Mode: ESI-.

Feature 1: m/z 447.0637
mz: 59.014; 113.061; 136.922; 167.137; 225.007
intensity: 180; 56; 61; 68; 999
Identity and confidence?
Formula: undetermined. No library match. The spectrum may be mixed. Eluted at 3.5 min. CE 30.

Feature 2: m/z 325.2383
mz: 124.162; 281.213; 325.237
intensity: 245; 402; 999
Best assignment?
The ion is C19H33O4-. A better scan would help confirm this. The spectrum may be mixed. Eluted at 3.5 min. CE 30.
Peak assignments: 281.213 C17H29O3- loss of C2H4O; 325.237 C19H33O4- (precursor)

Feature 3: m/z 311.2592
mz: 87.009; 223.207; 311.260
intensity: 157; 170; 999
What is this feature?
The ion is C19H35O3-. A better scan would help confirm this. The spectrum may be mixed. Eluted at 3.5 min. CE 30.
Peak assignments: 87.009 C3H3O3-; 223.207 C15H27O- loss of C4H8O2; 311.260 C19H35O3- (precursor)

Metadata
Species: Caenorhabditis elegans
MS platform: Thermo Orbitrap ID-X Tribrid
Study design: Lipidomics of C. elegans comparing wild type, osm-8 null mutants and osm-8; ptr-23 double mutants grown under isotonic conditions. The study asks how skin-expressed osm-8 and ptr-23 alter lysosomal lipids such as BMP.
Sample: material: whole worms (day 1 adults); genotype: osm-8(dr170) mutant; time: day 1 adult; medium: NGM plates with OP50, 51 mM NaCl; method: negative mode lipidomics, C18
Title: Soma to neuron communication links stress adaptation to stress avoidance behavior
